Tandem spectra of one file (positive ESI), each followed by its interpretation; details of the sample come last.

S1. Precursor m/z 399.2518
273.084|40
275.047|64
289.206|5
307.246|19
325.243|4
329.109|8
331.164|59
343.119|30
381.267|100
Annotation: Composition C25H35O4+; not identified further. This scan alone may not settle the call. Much of the strong signal is not assigned to this ion. Retention 497 s.

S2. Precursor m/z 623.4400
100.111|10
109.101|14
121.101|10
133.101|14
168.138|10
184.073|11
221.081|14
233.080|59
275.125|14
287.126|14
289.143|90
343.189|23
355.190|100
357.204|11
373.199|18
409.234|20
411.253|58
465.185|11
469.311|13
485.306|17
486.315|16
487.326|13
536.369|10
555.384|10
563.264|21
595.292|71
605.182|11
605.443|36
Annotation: Small ions: 168.138 C10H18NO+, 133.101 C10H13+, 121.101 C9H13+, 109.101 C8H13+, 100.111 C6H14N+. Retention 501 s.

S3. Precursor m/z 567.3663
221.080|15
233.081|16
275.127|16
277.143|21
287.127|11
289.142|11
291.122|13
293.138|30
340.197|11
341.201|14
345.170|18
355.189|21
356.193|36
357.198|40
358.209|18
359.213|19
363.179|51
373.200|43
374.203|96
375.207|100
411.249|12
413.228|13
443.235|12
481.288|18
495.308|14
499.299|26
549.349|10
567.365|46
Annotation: Ion C35H51O6+, likely [M+H]+ of C35H50O6; structure open. Much of the strong signal is not assigned to this ion. Retention 503 s.

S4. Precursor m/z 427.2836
132.138|7
247.096|100 (C14H15O4+)
285.186|4
289.143|5 (C17H21O4+)
301.143|6 (C18H21O4+)
303.159|84 (C18H23O4+)
357.204|5 (C22H29O4+)
359.221|11 (C22H31O4+)
371.217|9
391.299|4
409.236|6
409.310|12
Annotation: Tentative composition C27H39O4+. (p = 0.50). Retention 499 s.

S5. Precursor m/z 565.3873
219.101|5 (C13H15O3+)
235.096|11 (C13H15O4+)
283.132|8 (C18H19O3+)
289.143|6 (C17H21O4+)
291.159|8 (C17H23O4+)
301.143|5 (C18H21O4+)
339.195|15 (C22H27O3+)
355.190|49 (C22H27O4+)
357.205|17 (C22H29O4+)
373.200|100 (C22H29O5+)
411.252|5 (C26H35O4+)
423.252|4 (C27H35O4+)
Annotation: Tentative composition C36H53O5+. Class: Prenol lipids. (p = 0.88). Retention 500 s.

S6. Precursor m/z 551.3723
135.117|6 (C10H15+)
217.086|4 (C13H13O3+)
219.101|6 (C13H15O3+)
221.081|16 (C12H13O4+)
257.117|5 (C16H17O3+)
271.132|6 (C17H19O3+)
275.127|40 (C16H19O4+)
277.143|23 (C16H21O4+)
283.132|10 (C18H19O3+)
289.143|13 (C17H21O4+)
293.138|12 (C16H21O5+)
301.143|8 (C18H21O4+)
323.163|7 (C21H23O3+)
329.174|5 (C20H25O4+)
339.194|23 (C22H27O3+)
341.174|58 (C21H25O4+)
343.190|10 (C21H27O4+)
357.205|17 (C22H29O4+)
359.184|100 (C21H27O5+)
391.226|5 (C26H31O3+)
395.227|5
397.237|17 (C25H33O4+)
409.236|12 (C26H33O4+)
415.246|6 (C25H35O5+)
427.246|11 (C26H35O5+)
465.299|9 (C30H41O4+)
483.308|7 (C30H43O5+)
Annotation: Ion C35H51O5+, likely [M+H]+ of C35H50O5; structure open. (p = 0.74). Retention 499 s.

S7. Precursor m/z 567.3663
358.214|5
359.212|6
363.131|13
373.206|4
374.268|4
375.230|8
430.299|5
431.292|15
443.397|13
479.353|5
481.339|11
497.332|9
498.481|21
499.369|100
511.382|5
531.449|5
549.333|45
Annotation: Tentative composition C35H51O6+. This scan alone may not settle the call. Much of the strong signal is not assigned to this ion. Retention 503 s.

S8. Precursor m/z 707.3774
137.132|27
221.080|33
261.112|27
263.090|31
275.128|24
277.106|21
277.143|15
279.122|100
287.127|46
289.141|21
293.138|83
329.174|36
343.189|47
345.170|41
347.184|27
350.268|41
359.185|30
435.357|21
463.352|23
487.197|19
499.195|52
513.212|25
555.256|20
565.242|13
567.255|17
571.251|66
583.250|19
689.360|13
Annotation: Small ions: 137.132 C10H17+. Retention 501 s.

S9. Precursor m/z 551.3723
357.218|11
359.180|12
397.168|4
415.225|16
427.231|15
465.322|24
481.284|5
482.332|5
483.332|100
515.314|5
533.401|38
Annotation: Tentative composition C35H51O5+. This scan alone may not settle the call. Much of the strong signal is not assigned to this ion. Retention 499 s.

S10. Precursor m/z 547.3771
133.101|7 (C10H13+)
177.054|7 (C10H9O3+)
217.086|5 (C13H13O3+)
219.101|6 (C13H15O3+)
233.081|7 (C13H13O4+)
235.096|27 (C13H15O4+)
237.112|5 (C13H17O4+)
257.117|7 (C16H17O3+)
271.132|5 (C17H19O3+)
273.112|19 (C16H17O4+)
275.127|5 (C16H19O4+)
283.133|18 (C18H19O3+)
287.128|7 (C17H19O4+)
289.143|22 (C17H21O4+)
291.159|30 (C17H23O4+)
299.127|7 (C18H19O4+)
329.174|6 (C20H25O4+)
337.179|16 (C22H25O3+)
339.195|16 (C22H27O3+)
341.174|6 (C21H25O4+)
343.190|8 (C21H27O4+)
355.190|100 (C22H27O4+)
405.241|6 (C27H33O3+)
409.237|8 (C26H33O4+)
411.252|9 (C26H35O4+)
423.253|18 (C27H35O4+)
479.317|5
547.385|9
Annotation: Tentative composition C36H51O4+. This ion alone may not settle the call. (p = 0.81). Retention 503 s.

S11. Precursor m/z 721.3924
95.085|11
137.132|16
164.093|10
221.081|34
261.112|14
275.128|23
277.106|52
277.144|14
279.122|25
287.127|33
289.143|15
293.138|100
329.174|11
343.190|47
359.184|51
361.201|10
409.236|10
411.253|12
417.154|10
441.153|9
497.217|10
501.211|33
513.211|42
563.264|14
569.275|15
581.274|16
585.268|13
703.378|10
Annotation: Formula candidates: C42H57O10+ (100% of fragment height). Top candidate: [M+H]+ of C42H56O10. Assuming C42H57O10+: main product ions: 585.268 C32H41O10+, 581.274 C33H41O9+, 569.275 C32H41O9+, 563.264 C33H39O8+, 513.211 C28H33O9+, 501.211 C27H33O9+, 497.217 C28H33O8+, 441.153 C24H25O8+, 417.154 C22H25O8+, 411.253 C26H35O4+, 409.236 C26H33O4+, 361.201 C21H29O5+, 359.184 C21H27O5+, 343.190 C21H27O4+, 329.174 C20H25O4+, 293.138 C16H21O5+, 289.143 C17H21O4+, 287.127 C17H19O4+, 279.122 C15H19O5+, 277.144 C16H21O4+, 277.106 C15H17O5+, 275.128 C16H19O4+, 261.112 C15H17O4+, 221.081 C12H13O4+, 137.132 C10H17+, 95.085 C7H11+. Retention 498 s.

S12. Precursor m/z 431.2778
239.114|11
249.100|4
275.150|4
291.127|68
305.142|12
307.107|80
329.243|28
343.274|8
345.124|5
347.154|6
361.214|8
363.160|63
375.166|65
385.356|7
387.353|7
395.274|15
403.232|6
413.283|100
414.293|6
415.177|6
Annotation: Composition C26H39O5+; not identified further. This scan alone may not settle the call. Much of the strong signal is not assigned to this ion. Retention 498 s.

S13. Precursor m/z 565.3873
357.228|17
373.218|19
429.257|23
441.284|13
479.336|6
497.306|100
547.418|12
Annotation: Tentative composition C36H53O5+. This scan alone may not settle the call. Much of the strong signal is not assigned to this ion. Retention 501 s.

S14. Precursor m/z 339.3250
95.085|81 (C7H11+)
97.101|86 (C7H13+)
107.085|23 (C8H11+)
109.101|100 (C8H13+)
111.116|60 (C8H15+)
121.101|36 (C9H13+)
123.117|70 (C9H15+)
125.096|19 (C8H13O+)
125.132|25 (C9H17+)
135.117|75 (C10H15+)
137.132|48 (C10H17+)
139.112|29 (C9H15O+)
149.132|62 (C11H17+)
151.148|32 (C11H19+)
153.127|29 (C10H17O+)
163.039|23
163.148|50 (C12H19+)
167.143|23 (C11H19O+)
177.163|65 (C13H21+)
181.158|19 (C12H21O+)
191.179|29
205.195|23
217.086|55
219.101|38
283.132|85
303.304|72 (C22H39+)
321.314|26 (C22H41O+)
339.321|21 (C22H43O2+ (precursor))
Annotation: Ion C22H43O2+, likely [M+H]+ of C22H42O2; structure open. (p = 0.77). Retention 502 s.

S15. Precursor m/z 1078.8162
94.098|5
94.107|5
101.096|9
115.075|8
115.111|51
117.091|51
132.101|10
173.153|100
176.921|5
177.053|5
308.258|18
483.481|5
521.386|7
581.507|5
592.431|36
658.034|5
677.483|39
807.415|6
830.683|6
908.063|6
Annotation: Small ions: 173.153 C10H21O2+, 117.091 C6H13O2+, 115.111 C7H15O+, 115.075 C6H11O2+, 101.096 C6H13O+. Retention 497 s.

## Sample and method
Source given for the study: soil microbial community
Acquired on: LTQ Orbitrap Velos Pro
Treatment: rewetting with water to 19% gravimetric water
Material: arid grassland soil
Time: 90 min after wet-up
Method: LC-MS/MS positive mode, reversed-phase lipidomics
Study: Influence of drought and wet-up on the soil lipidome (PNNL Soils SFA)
